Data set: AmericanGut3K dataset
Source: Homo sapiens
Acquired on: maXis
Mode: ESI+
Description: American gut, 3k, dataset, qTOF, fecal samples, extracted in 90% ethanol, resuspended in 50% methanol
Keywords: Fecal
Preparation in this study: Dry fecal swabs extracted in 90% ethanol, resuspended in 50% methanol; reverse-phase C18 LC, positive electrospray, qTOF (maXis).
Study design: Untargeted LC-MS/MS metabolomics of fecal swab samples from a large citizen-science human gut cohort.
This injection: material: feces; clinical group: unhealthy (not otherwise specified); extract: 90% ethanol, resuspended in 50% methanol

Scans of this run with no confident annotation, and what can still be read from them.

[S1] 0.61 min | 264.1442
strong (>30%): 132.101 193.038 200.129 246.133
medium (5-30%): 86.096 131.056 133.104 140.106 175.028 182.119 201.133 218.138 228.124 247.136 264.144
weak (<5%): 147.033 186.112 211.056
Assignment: Ion C11H22NO6+, likely [M+H]+ of C11H21NO6; structure open. Likely class: Carboxylic acids and derivatives. A better scan would help confirm this. (p = 0.92).
Chance of each structure for C11H21NO6 [M+H]+: 17% CC(C)CC(NCC(=O)C(O)C(O)CO)C(=O)O; 5% CC(C)CC(NCC1(O)OCC(O)C1O)C(=O)O (in silico); 78% other
Peaks: 86.096 = C5H12N+; 132.101 = C6H14NO2+; 140.106 = C8H14NO+; 186.112 = C9H16NO3+ (loss of C2H6O3); 218.138 = C10H20NO4+ (loss of CH2O2); 246.133 = C11H20NO5+ (loss of H2O); 264.144 = precursor

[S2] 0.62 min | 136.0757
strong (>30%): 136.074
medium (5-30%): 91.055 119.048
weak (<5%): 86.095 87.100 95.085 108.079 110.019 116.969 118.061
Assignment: The ion is C8H10NO+. A better scan would help confirm this.

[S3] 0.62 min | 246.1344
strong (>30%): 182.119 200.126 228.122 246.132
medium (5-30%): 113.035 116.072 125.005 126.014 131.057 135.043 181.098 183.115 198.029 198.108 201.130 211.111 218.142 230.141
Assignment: Tentative composition C11H20NO5+.

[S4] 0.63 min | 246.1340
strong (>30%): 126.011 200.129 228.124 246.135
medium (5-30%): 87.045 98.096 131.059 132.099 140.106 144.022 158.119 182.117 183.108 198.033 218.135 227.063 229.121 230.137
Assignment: Tentative composition C11H20NO5+.

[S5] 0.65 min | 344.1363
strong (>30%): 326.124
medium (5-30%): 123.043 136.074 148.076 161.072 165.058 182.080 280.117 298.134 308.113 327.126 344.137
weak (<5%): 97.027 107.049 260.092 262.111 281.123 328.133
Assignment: [M+H]+ of C15H21NO8; probably N-Fructosyl tyrosine, O=C(O)C(Cc1ccc(O)cc1)NCC1(O)OC(CO)C(O)C1O or a near isomer. (p = 0.80).
Chance of each structure for C15H21NO8 [M+H]+: 18% N-(1-deoxy-fructopyranos-1-yl)-tyrosine betaine, O=C(O)C(Cc1ccc(O)cc1)NCC1(O)OCC(O)C(O)C1O; 17% N-Fructosyl tyrosine, O=C(O)C(Cc1ccc(O)cc1)NCC1(O)OC(CO)C(O)C1O; 3% O=C(O)C(Cc1ccc(O)cc1)NCC(=O)C(O)C(O)C(O)CO; 62% other
Peaks: 97.027 = C5H5O2+; 107.049 = C7H7O+; 123.043 = C7H7O2+; 148.076 = C9H10NO+; 280.117 = C14H18NO5+ (loss of CH2O2 + H2O); 308.113 = C15H18NO6+ (loss of 2 H2O); 326.124 = C15H20NO7+ (loss of H2O); 344.137 = precursor

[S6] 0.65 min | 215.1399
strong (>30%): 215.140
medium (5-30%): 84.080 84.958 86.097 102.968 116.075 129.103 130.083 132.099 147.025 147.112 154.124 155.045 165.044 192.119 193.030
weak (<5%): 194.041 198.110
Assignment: The ion is C10H19N2O3+. A better scan would help confirm this.

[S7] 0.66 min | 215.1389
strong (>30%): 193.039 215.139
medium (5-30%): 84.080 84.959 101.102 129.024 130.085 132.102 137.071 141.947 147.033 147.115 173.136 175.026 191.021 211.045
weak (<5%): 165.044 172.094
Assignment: The ion is C10H19N2O3+. A better scan would help confirm this.

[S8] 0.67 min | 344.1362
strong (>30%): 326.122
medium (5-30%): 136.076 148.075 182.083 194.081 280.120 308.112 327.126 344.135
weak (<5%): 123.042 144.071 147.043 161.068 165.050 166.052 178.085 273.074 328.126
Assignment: Losses from the precursor: CH2O2 + H2O to 280.120. By mass alone: 136.076 C8H10NO+. No formula scored well. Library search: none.

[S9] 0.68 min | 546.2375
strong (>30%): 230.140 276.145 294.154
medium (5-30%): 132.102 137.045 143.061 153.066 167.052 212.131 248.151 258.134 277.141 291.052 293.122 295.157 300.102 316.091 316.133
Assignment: By mass alone: 143.061 C9H7N2+, 132.102 C6H14NO2+. No formula scored well. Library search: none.

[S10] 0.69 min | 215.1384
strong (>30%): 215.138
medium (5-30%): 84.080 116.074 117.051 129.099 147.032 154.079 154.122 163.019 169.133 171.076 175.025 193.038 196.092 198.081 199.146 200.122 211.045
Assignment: Tentative composition C10H19N2O3+. A better scan would help confirm this.

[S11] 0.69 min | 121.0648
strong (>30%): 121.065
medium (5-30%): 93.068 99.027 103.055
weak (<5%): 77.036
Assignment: The ion is C8H9O+.

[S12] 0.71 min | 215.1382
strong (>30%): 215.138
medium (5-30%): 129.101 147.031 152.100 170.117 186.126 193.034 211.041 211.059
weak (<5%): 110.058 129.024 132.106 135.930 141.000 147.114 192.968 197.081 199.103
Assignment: Tentative composition C10H19N2O3+. A better scan would help confirm this.

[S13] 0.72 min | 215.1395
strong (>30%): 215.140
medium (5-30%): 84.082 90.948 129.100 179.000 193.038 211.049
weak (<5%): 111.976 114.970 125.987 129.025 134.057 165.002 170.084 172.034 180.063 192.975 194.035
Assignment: The ion is C10H19N2O3+. A better scan would help confirm this.

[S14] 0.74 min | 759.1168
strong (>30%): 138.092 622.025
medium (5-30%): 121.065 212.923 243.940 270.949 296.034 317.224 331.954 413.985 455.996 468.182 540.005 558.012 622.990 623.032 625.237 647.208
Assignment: By mass alone: 138.092 C8H12NO+, 121.065 C8H9O+. No formula scored well. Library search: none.

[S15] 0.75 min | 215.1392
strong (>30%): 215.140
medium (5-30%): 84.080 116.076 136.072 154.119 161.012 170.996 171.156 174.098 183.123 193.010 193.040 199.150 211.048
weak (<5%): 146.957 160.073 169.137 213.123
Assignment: The ion is C10H19N2O3+. A better scan would help confirm this.
